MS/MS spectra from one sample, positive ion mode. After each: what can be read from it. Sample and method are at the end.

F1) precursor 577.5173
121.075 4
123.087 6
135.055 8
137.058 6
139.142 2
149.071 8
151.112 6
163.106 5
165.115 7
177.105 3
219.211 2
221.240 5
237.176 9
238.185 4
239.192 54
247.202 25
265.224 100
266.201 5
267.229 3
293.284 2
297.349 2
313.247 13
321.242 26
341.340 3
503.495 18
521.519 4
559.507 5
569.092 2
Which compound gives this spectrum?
Composition C37H69O4+; not identified further. This scan alone may not settle the call. RT 67.4 min.

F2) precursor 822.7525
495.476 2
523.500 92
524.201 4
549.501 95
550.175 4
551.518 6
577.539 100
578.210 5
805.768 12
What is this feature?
Ion formula probably C51H100NO6+. RT 67.4 min.

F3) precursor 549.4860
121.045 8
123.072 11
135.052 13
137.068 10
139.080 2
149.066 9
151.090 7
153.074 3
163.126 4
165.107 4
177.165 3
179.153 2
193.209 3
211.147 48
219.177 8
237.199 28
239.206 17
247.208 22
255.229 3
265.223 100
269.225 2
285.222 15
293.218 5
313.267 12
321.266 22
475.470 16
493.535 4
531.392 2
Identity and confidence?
Composition C35H65O4+; not identified further. This scan alone may not settle the call. RT 67.4 min.

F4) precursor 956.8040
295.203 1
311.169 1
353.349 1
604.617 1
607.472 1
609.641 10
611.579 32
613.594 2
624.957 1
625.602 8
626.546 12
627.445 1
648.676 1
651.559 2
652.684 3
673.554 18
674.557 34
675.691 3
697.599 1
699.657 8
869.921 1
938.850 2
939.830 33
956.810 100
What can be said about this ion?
Ion formula probably C63H106NO5+. This scan alone may not settle the call. RT 67.4 min.

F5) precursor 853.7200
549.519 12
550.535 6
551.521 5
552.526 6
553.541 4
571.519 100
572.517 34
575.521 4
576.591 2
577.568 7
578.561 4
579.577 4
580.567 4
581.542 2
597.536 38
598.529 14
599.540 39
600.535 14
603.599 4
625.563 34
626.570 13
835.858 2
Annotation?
Composition C53H98NaO6+; not identified further. This scan alone may not settle the call. RT 67.5 min.

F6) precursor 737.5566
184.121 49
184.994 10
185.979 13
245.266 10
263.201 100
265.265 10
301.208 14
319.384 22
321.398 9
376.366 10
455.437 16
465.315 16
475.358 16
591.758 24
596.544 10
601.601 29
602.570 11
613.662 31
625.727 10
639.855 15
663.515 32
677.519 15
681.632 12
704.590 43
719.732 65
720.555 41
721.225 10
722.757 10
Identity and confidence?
Ion formula probably C42H78N2O6P+. This scan alone may not settle the call. RT 67.5 min.

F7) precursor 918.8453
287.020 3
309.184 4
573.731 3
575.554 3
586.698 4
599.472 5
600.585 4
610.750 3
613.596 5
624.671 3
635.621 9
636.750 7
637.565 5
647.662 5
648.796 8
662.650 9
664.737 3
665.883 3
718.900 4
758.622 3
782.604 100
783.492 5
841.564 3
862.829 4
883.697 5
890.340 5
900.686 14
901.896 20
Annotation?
Ion formula probably C58H112NO6+. Some main peaks are unassigned, so the spectrum may be mixed. RT 67.6 min.

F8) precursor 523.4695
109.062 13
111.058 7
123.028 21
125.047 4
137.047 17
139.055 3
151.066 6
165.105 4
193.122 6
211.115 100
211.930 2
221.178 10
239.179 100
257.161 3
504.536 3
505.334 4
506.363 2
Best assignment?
Composition C33H63O4+; not identified further. This scan alone may not settle the call. RT 67.6 min.

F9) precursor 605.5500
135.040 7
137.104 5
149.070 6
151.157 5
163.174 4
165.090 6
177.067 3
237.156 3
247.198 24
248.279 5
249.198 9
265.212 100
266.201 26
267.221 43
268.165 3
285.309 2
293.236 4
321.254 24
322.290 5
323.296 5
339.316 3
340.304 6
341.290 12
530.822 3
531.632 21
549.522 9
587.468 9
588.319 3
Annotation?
Composition C39H73O4+; not identified further. This scan alone may not settle the call. RT 67.7 min.

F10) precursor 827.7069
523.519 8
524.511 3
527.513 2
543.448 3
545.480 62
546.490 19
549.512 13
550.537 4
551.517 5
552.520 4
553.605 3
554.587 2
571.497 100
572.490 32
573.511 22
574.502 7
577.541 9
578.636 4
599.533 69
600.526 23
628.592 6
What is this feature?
Composition C51H96NaO6+; not identified further. This scan alone may not settle the call. RT 67.8 min.

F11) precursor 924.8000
285.166 2
295.197 3
313.214 9
339.259 2
551.613 4
577.557 100
579.598 2
603.562 15
605.584 29 C40H77O3+
623.529 10 C41H69NO3+•
625.531 29
627.576 2
651.553 25 C40H75O6+
653.672 3
889.790 5
907.806 85
Which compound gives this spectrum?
Ion formula probably C59H106NO6+. Class: Glycerolipids. This scan alone may not settle the call. RT 67.9 min.

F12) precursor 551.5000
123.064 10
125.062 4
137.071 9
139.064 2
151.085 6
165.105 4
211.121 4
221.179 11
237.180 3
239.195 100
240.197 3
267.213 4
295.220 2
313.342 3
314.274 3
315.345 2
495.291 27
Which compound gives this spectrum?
Ion formula probably C35H67O4+. This scan alone may not settle the call. RT 68.0 min.

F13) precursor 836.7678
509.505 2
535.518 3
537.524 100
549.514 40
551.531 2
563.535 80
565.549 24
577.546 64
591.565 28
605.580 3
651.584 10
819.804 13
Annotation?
Ion formula probably C52H102NO6+. This scan alone may not settle the call. RT 68.0 min.

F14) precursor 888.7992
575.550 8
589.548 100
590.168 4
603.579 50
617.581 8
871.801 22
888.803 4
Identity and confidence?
Ion formula probably C56H106NO6+. This scan alone may not settle the call. RT 68.1 min.

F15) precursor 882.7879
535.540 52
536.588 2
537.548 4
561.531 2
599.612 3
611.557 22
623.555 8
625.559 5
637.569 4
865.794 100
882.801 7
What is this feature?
Ion formula probably C57H104NO5+. This scan alone may not settle the call. RT 68.1 min.

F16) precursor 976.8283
293.194 2
311.187 4
629.571 5 C38H77O6+
631.598 100 C42H79O3+
649.531 14
653.585 3
655.676 2
675.560 3
677.567 13 C42H77O6+
941.813 3
959.849 41
Best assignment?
Ion formula probably C63H110NO6+. RT 68.1 min.

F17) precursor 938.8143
295.183 3
313.203 6
591.550 43 C42H71O+
617.562 9 C44H73O+
625.543 9
637.535 7
639.563 21
651.563 17
653.674 6
665.577 9
903.810 3
921.811 100 C60H107NO5+•
What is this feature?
Ion formula probably C60H108NO6+. RT 68.1 min.

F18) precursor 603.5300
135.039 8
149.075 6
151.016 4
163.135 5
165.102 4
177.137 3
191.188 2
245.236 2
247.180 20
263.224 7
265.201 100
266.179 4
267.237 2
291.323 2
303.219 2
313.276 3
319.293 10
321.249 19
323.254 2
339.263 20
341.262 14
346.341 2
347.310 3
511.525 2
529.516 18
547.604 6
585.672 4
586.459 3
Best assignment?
Ion formula probably C39H71O4+. This scan alone may not settle the call. Some main peaks are unassigned, so the spectrum may be mixed. RT 68.2 min.

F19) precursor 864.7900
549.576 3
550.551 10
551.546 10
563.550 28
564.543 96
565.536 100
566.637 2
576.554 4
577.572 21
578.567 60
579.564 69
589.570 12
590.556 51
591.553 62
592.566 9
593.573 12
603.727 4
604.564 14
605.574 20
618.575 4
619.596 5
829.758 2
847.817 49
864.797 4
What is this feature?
Ion formula probably C54H104NO6+. The selected precursor is its M+2 isotope peak. RT 68.2 min.

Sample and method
Sample origin: Homo sapiens
MS platform: LTQ Orbitrap Velos
Preparation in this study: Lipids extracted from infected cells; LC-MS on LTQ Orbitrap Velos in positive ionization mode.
Time: 72 h post-infection
Treatment: icSARS-CoV infection
Dose: MOI 5
Strain: 2B4
Method: lipidomics, positive ionization, LTQ Orbitrap Velos
Material: cells
Project: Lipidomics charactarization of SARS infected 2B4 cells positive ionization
Keywords: proteomics
Repository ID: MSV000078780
